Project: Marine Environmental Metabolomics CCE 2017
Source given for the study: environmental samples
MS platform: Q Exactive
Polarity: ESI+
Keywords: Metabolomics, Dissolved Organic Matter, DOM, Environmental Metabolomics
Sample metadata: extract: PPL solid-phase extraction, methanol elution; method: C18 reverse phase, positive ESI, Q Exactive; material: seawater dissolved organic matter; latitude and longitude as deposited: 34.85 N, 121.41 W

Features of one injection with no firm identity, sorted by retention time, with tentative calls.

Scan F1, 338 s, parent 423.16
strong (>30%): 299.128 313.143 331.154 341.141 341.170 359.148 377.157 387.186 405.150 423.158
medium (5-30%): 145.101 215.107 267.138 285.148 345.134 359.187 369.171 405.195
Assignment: Reads as calcium adduct ion (CaC16H33NO7S+). A better scan would help confirm this.

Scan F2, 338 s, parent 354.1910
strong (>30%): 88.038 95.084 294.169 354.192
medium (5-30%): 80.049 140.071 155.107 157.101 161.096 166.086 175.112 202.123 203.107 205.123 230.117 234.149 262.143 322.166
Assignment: By mass alone: 155.107 C9H15O2+, 140.071 C7H10NO2+.

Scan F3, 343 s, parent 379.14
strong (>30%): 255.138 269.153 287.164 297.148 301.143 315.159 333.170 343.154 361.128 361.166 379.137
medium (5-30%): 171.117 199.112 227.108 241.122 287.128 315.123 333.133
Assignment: By mass alone: 171.117 C13H15+.

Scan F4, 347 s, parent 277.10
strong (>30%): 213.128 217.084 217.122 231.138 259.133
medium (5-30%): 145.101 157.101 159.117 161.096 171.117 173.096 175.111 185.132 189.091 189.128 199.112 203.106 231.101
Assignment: By mass alone: 171.117 C13H15+, 159.117 C12H15+.

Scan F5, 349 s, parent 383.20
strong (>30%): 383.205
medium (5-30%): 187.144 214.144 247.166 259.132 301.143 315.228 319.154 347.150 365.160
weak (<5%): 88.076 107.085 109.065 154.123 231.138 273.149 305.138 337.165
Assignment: By mass alone: 154.123 C9H16NO+, 109.065 C7H9O+, 107.085 C8H11+, 88.076 C4H10NO+.

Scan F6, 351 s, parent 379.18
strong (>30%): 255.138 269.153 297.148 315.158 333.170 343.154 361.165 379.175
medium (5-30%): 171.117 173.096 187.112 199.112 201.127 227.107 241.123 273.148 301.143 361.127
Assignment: Reads as calcium adduct ion (CaC16H34NO4Cl+).

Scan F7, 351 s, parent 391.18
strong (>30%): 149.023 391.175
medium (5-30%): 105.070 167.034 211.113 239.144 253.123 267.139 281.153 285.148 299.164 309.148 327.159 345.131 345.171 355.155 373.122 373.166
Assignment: Reads as calcium adduct ion (CaC17H34NO4Cl+).

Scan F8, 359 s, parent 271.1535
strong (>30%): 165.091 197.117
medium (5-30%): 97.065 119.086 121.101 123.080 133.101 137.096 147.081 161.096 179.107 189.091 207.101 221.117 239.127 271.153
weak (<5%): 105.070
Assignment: By mass alone: 165.091 C10H13O2+, 137.096 C9H13O+, 123.080 C8H11O+, 121.101 C9H13+, 119.086 C9H11+, 97.065 C6H9O+.

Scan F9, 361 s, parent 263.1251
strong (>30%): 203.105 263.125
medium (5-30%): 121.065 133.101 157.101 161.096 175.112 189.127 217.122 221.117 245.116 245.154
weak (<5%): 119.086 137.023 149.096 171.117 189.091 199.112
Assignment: By mass alone: 149.096 C10H13O+, 121.065 C8H9O+, 119.086 C9H11+.

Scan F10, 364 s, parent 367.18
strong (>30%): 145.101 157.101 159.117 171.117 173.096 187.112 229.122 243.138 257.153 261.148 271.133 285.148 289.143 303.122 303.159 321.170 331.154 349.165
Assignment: Reads as calcium adduct ion (CaC18H31O5+).

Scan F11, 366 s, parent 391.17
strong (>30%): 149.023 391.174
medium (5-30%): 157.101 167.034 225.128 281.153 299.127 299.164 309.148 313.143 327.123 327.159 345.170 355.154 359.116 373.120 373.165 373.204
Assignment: Reads as calcium adduct ion (CaC16H33NO5S+).

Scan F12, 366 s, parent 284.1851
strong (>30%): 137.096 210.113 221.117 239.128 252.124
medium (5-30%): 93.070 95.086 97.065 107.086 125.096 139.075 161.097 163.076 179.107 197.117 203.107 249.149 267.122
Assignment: By mass alone: 137.096 C9H13O+, 125.096 C8H13O+, 107.086 C8H11+, 97.065 C6H9O+, 95.086 C7H11+, 93.070 C7H9+.

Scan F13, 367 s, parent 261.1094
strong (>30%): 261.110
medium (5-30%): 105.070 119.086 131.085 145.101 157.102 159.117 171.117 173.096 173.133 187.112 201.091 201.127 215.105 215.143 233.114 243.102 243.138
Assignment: By mass alone: 159.117 C12H15+, 131.085 C10H11+, 119.086 C9H11+, 105.070 C8H9+.

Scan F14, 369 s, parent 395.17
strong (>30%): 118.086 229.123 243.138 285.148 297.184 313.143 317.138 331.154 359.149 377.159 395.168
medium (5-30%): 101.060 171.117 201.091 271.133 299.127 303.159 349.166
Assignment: By mass alone: 171.117 C13H15+, 118.086 C5H12NO2+, 101.060 C5H9O2+.

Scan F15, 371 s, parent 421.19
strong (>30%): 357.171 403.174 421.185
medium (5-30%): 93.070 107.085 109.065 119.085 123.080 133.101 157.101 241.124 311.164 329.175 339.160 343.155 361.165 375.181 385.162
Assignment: By mass alone: 123.080 C8H11O+, 119.085 C9H11+, 109.065 C7H9O+, 107.085 C8H11+, 93.070 C7H9+.
